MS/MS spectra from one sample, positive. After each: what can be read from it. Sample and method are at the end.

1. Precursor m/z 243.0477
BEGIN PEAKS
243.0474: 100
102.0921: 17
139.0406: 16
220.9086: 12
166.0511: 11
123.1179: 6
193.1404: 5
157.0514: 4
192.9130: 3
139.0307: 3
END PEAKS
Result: Ion formula probably C8H12NaO7+. This ion alone may not settle the call. RT = 84 s

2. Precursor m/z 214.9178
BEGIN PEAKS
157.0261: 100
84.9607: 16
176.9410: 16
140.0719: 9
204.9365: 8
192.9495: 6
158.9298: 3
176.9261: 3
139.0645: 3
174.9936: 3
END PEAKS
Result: Reads as inorganic or metal-containing ion. This scan alone may not settle the call. Confidence 0.78. RT = 84 s

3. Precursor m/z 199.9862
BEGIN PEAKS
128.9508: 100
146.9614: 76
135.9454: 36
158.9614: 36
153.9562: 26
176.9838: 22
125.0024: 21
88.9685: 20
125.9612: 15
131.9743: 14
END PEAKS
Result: Reads as inorganic or metal-containing ion. Confidence 0.80. RT = 97 s

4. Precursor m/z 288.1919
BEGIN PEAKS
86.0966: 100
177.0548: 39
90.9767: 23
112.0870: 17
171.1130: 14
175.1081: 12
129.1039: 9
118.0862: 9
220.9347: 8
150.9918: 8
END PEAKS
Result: Ion C13H26N3O4+, likely [M+H]+ of C13H25N3O4; structure open. Confidence 0.86. RT = 105 s.
Possible structures for C13H25N3O4 [M+H]+ (probability): Leu-Gly-Val, CC(C)CC(N)C(=O)NCC(=O)NC(C(=O)O)C(C)C, p=0.32 | Gly-Leu-Val, CC(C)CC(NC(=O)CN)C(=O)NC(C(=O)O)C(C)C, p=0.09 | Ile-Gly-Val, CCC(C)C(N)C(=O)NCC(=O)NC(C(=O)O)C(C)C, p=0.08 | something else, p=0.51
Annotated peaks: m/z 175.1081 C7H15N2O3+ | m/z 171.1130 C8H15N2O2+ | m/z 118.0862 C5H12NO2+ | m/z 112.0870 C5H10N3+ | m/z 86.0966 C5H12N+

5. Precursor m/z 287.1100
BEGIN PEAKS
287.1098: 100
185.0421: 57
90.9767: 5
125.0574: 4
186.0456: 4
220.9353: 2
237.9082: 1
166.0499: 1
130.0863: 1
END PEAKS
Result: Ion C11H20NaO7+, likely [M+Na]+ of C11H20O7; structure open. Confidence 0.82. RT = 95 s.
Possible structures for C11H20O7 [M+Na]+ (probability): CC(C)CC(=O)OC1OC(CO)C(O)C(O)C1O, p=0.15 | CCC(C)C(=O)OC1OC(CO)C(O)C(O)C1O (in silico), p=0.06 | something else, p=0.79
Annotated peaks: m/z 287.1098 C11H20NaO7+ precursor | m/z 185.0421 C6H10NaO5+ | m/z 125.0574 C5H10NaO2+

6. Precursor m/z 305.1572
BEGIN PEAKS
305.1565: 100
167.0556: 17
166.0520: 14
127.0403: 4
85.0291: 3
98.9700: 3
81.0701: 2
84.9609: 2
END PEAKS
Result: [M+Na]+ of C12H26O7, probably Hexaethylene glycol, OCCOCCOCCOCCOCCOCCO. Likely class: Organooxygen compounds. This ion alone may not settle the call. Confidence 0.88. RT = 94 s.
Annotated peaks: m/z 305.1565 C12H26NaO7+ precursor | m/z 167.0556 C5H11O6+ | m/z 85.0291 C4H5O2+ | m/z 81.0701 C6H9+

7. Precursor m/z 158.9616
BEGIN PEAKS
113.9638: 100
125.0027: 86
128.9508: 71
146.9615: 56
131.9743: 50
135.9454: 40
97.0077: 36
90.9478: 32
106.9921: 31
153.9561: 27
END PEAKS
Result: Reads as inorganic or metal-containing ion. Confidence 0.80. RT = 106 s

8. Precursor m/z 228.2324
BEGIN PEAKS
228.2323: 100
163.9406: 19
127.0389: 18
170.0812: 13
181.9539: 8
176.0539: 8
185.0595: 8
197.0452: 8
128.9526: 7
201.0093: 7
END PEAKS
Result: Ion formula probably C14H30NO+. This scan alone may not settle the call. RT = 93 s

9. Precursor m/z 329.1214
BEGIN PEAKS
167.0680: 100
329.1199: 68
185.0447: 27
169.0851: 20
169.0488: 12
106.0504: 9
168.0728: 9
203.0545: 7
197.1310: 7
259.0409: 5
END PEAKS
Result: Ion C13H22NaO8+, likely [M+Na]+ of C13H22O8; structure open. Confidence 0.72. RT = 83 s.
Annotated peaks: m/z 329.1199 C13H22NaO8+ precursor | m/z 203.0545 C8H11O6+ | m/z 185.0447 C8H9O5+ | m/z 169.0851 C9H13O3+ | m/z 169.0488 C8H9O4+ | m/z 167.0680 C7H12NaO3+

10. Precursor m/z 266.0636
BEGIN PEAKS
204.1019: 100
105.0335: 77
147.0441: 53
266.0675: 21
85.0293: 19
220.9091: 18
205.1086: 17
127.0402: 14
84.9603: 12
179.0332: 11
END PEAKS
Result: Ion formula probably C10H13NNaO6+. This ion alone may not settle the call. Confidence 0.83. RT = 94 s.
Annotated peaks: m/z 179.0332 C9H7O4+ | m/z 147.0441 C9H7O2+ | m/z 127.0402 C7H6NNa+• | m/z 105.0335 C7H5O+ | m/z 85.0293 C4H5O2+

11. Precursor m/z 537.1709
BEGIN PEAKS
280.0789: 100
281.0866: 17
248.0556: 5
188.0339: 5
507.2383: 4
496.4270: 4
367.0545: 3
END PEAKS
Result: Ion formula probably C22H30N2NaO12+. Confidence 0.83. RT = 97 s.
Annotated peaks: m/z 281.0866 C10H17O9+ | m/z 280.0789 C11H15NNaO6+ | m/z 248.0556 C12H10NO5+ | m/z 188.0339 C10H6NO3+

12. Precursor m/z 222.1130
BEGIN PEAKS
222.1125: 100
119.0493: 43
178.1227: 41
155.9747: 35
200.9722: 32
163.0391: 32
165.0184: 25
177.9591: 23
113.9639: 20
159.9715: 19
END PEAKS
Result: The ion is C12H16NO3+. RT = 84 s

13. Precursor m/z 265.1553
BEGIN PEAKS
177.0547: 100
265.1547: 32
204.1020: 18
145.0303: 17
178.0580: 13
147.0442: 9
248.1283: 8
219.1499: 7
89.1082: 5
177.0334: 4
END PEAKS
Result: [M+H]+ of C14H20N2O3, probably Feruloylputrescine, COc1cc(C=CC(=O)NCCCCN)ccc1O. Confidence 0.83. RT = 100 s.
Possible structures for C14H20N2O3 [M+H]+ (probability): Feruloylputrescine, COc1cc(C=CC(=O)NCCCCN)ccc1O, p=0.83 | COc1ccc(C=CC(=O)NCCCCN)cc1O, p=0.03 | something else, p=0.14
Annotated peaks: m/z 265.1547 C14H21N2O3+ precursor | m/z 248.1283 C14H18NO3+ | m/z 219.1499 C13H19N2O+ | m/z 204.1020 C12H14NO2+ | m/z 177.0547 C10H9O3+ feruloyl acylium | m/z 147.0442 C9H7O2+ coumaroyl acylium | m/z 89.1082 C4H13N2+

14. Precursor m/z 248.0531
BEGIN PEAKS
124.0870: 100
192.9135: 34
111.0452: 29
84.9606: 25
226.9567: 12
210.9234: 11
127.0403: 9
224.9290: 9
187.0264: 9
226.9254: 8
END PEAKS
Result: Reads as inorganic or metal-containing ion. Confidence 0.80. RT = 92 s

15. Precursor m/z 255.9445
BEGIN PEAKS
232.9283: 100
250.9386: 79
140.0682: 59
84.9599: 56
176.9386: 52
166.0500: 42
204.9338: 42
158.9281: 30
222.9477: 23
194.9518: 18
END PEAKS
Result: Reads as inorganic or metal-containing ion. Confidence 0.80. RT = 94 s

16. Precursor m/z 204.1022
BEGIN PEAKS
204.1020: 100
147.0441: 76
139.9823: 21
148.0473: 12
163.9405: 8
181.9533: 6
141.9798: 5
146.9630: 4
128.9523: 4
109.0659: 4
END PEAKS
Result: Ion formula probably C12H14NO2+. Confidence 0.82. RT = 86 s.
Annotated peaks: m/z 204.1020 C12H14NO2+ precursor | m/z 147.0441 C9H7O2+

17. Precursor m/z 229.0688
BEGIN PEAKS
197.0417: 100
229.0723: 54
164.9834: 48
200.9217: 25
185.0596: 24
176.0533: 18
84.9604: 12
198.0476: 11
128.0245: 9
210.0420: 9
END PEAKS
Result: Ion formula probably C8H14NaO6+. The call may need more than this one scan. RT = 90 s

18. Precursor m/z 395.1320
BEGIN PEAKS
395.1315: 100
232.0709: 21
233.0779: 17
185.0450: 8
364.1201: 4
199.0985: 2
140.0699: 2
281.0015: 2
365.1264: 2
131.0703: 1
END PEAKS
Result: [M+Na]+ of C17H24O9; probably Syringin, COc1cc(C=CCO)cc(OC)c1OC1OC(CO)C(O)C(O)C1O or a near isomer. Likely class: Organooxygen compounds. Confidence 0.89. RT = 103 s.
Possible structures for C17H24O9 [M+Na]+ (probability): Syringin, COc1cc(C=CCO)cc(OC)c1OC1OC(CO)C(O)C(O)C1O, p=0.89 | something else, p=0.11
Annotated peaks: m/z 395.1315 C17H24NaO9+ precursor | m/z 233.0779 C11H14NaO4+ | m/z 232.0709 C11H13NaO4+• | m/z 185.0450 C8H9O5+ | m/z 131.0703 C6H11O3+

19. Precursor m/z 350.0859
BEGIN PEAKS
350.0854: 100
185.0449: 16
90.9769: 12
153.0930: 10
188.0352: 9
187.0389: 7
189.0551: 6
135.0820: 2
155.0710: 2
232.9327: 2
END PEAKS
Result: Ion C14H17NNaO8+, likely [M+Na]+ of C14H17NO8; structure open. This scan alone may not settle the call. Confidence 0.90. RT = 101 s.
Possible structures for C14H17NO8 [M+Na]+ (probability): HBOA + O-Hex, O=C1Nc2ccccc2OC1OC1OC(CO)C(O)C(O)C1O, p=0.28 | O=C1Oc2ccccc2NC1OC1OC(CO)C(O)C(O)C1O, p=0.04 | something else, p=0.68
Annotated peaks: m/z 350.0854 C14H17NNaO8+ precursor | m/z 189.0551 C11H9O3+ | m/z 188.0352 C10H6NO3+ | m/z 187.0389 C11H7O3+ | m/z 185.0449 C8H9O5+ | m/z 155.0710 C8H11O3+

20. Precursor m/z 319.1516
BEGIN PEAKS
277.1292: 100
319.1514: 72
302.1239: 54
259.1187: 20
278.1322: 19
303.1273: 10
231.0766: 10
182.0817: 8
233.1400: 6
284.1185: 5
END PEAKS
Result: Ion formula probably C14H19N6O3+. Confidence 0.77. RT = 99 s.
Annotated peaks: m/z 319.1514 C14H19N6O3+ precursor | m/z 302.1239 C14H16N5O3+ | m/z 277.1292 C13H17N4O3+ | m/z 259.1187 C13H15N4O2+ | m/z 233.1400 C12H17N4O+ | m/z 231.0766 C12H11N2O3+ | m/z 182.0817 C9H12NO3+

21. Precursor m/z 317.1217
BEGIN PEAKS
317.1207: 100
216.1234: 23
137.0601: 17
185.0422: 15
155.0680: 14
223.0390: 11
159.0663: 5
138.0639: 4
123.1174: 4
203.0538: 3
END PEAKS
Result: Ion formula probably C12H22NaO8+. Confidence 0.61. RT = 90 s.
Annotated peaks: m/z 317.1207 C12H22NaO8+ precursor | m/z 185.0422 C6H10NaO5+ | m/z 155.0680 C6H12NaO3+ | m/z 137.0601 C8H9O2+ | m/z 123.1174 C9H15+

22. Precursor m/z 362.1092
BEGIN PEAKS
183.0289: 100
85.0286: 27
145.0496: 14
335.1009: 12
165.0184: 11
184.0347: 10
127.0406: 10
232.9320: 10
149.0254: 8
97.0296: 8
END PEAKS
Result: Ion C14H20NO10+, likely [M+NH4]+ of C14H16O10; structure open. Confidence 0.74. RT = 85 s.
Possible structures for C14H16O10 [M+NH4]+ (probability): O=C(O)c1cc(OC2OC(CO)C(O)C(O)C2O)cc(C(=O)O)c1, p=0.30 | something else, p=0.70
Annotated peaks: m/z 183.0289 C8H7O5+ | m/z 165.0184 C8H5O4+ | m/z 145.0496 C6H9O4+ | m/z 85.0286 C4H5O2+

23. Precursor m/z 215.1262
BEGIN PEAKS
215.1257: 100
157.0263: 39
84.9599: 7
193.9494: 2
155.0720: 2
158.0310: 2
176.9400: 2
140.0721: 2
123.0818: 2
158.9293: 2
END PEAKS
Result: Ion formula probably C9H20NaO4+. This ion alone may not settle the call. RT = 105 s

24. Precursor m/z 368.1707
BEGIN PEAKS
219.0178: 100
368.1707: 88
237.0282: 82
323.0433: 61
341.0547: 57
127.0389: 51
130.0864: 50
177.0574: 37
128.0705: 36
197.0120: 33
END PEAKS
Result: Ion formula probably C18H26NO7+. This scan alone may not settle the call. RT = 105 s

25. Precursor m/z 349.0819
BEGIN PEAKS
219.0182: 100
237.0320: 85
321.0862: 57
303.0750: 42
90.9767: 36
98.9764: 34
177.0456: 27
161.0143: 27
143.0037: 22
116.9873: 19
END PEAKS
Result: Reads as metal adduct ion. Confidence 0.55. RT = 95 s

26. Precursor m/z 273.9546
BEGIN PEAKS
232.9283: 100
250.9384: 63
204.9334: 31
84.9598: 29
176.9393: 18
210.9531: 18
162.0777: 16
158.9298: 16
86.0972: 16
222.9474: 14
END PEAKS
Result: Reads as inorganic or metal-containing ion. Confidence 0.80. RT = 88 s

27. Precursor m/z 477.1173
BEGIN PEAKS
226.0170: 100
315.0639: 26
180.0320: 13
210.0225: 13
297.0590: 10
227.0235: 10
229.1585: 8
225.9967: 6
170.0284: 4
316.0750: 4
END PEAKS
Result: Ion C18H25N2O11S+, likely [M+H]+ of C18H24N2O11S; structure open. Confidence 0.74. RT = 93 s.
Annotated peaks: m/z 315.0639 C12H15N2O6S+ | m/z 297.0590 C17H13O3S+ | m/z 229.1585 C16H21O+ | m/z 226.0170 C9H8NO4S+ | m/z 210.0225 C9H8NO3S+

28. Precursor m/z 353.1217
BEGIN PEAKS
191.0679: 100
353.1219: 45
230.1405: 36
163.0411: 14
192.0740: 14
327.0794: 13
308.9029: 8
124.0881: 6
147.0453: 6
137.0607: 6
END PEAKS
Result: Ion C15H22NaO8+, likely [M+Na]+ of C15H22O8; structure open. This scan alone may not settle the call. Confidence 0.91. RT = 103 s.
Annotated peaks: m/z 353.1219 C15H22NaO8+ precursor | m/z 191.0679 C9H12NaO3+ | m/z 137.0607 C8H9O2+

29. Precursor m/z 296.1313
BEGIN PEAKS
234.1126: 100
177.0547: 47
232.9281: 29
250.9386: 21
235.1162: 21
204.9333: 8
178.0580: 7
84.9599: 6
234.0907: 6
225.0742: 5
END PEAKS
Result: Ranked ion formulas (unconfirmed): C15H22NO3S+ (31% of fragment height). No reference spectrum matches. RT = 93 s

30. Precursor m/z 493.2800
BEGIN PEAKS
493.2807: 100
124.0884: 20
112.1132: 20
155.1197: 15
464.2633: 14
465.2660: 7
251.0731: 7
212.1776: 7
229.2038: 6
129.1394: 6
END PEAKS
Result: Ion formula probably C28H37N4O4+. This scan alone may not settle the call. RT = 90 s

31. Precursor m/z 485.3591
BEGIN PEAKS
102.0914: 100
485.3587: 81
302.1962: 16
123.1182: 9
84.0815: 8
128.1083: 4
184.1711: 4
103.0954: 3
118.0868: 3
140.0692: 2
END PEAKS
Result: [M+H]+ of C26H48N2O6, probably CC1(C)CC(OC(=O)CCC(=O)OC2CC(C)(C)N(CCO)C(C)(C)C2)CC(C)(C)N1CCO. Confidence 0.72. RT = 96 s.
Possible structures for C26H48N2O6 [M+H]+ (probability): CC1(C)CC(OC(=O)CCC(=O)OC2CC(C)(C)N(CCO)C(C)(C)C2)CC(C)(C)N1CCO, p=0.72 | CCON1C(C)(C)CC(OC(=O)CCC(=O)OC2CC(C)(C)N(OCC)C(C)(C)C2)CC1(C)C, p=0.04 | something else, p=0.24
Annotated peaks: m/z 485.3587 C26H49N2O6+ precursor | m/z 302.1962 C15H28NO5+ | m/z 102.0914 C5H12NO+ | m/z 84.0815 C5H10N+ tetrahydropyridinium (piperidine type)

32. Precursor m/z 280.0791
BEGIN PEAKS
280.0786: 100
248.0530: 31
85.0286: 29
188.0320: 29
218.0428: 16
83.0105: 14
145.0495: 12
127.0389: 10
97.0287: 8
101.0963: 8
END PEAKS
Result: Ion formula probably C11H15NNaO6+. This scan alone may not settle the call. Confidence 0.76. RT = 95 s.
Annotated peaks: m/z 280.0786 C11H15NNaO6+ precursor | m/z 248.0530 C10H11NNaO5+ | m/z 218.0428 C9H9NNaO4+ | m/z 188.0320 C8H7NNaO3+ | m/z 145.0495 C6H9O4+ | m/z 127.0389 C6H7O3+ | m/z 101.0963 C6H13O+ | m/z 97.0287 C5H5O2+ | m/z 85.0286 C4H5O2+ | m/z 83.0105 C2H4NaO2+

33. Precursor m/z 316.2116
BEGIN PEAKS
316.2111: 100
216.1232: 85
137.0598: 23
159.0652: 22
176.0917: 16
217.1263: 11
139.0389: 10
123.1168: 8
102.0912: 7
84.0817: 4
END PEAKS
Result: Tentatively COC(=O)CCC(=O)OCCN1C(C)(C)CC(O)CC1(C)C (C16H29NO5, [M+H]+). Confidence 0.62. RT = 88 s.
Possible structures for C16H29NO5 [M+H]+ (probability): COC(=O)CCC(=O)OCCN1C(C)(C)CC(O)CC1(C)C, p=0.62 | C=C(CC(=O)OC)OOCCN1C(C)(C)CC(O)CC1(C)C, p=0.06 | COC(=O)CCC(=O)OCCN1C(C)(C)CCC(O)C1(C)C, p=0.03 | something else, p=0.29
Annotated peaks: m/z 316.2111 C16H30NO5+ precursor | m/z 216.1232 C10H18NO4+ | m/z 176.0917 C7H14NO4+ | m/z 159.0652 C7H11O4+ | m/z 139.0389 C7H7O3+ | m/z 137.0598 C8H9O2+ | m/z 123.1168 C9H15+ | m/z 102.0912 C5H12NO+ | m/z 84.0817 C5H10N+

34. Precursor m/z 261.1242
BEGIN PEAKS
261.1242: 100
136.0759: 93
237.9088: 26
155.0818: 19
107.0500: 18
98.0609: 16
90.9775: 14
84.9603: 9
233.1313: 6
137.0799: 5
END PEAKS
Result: [M+H]+ of C14H16N2O3; probably cyclo(tyrosyl-prolyl), O=C1NC(Cc2ccc(O)cc2)C(=O)N2CCCC12 or a near isomer. This scan alone may not settle the call. Confidence 0.74. RT = 90 s.
Possible structures for C14H16N2O3 [M+H]+ (probability): cyclo(tyrosyl-prolyl), O=C1NC(Cc2ccc(O)cc2)C(=O)N2CCCC12, p=0.74 | O=C1NC2CCCN(C2=O)C1Cc1ccc(O)cc1, p=0.04 | something else, p=0.22
Annotated peaks: m/z 261.1242 C14H17N2O3+ precursor | m/z 155.0818 C7H11N2O2+ | m/z 136.0759 C8H10NO+ | m/z 107.0500 C7H7O+ | m/z 98.0609 C5H8NO+

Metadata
Organism or sample type: Zea mays with Bacillus subtilis
Acquired on: Q-Exactive
Preparation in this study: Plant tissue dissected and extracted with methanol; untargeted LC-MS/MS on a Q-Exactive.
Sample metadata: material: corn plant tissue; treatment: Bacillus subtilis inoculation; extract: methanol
Study: Corn-Bacillus Interaction V
Keywords: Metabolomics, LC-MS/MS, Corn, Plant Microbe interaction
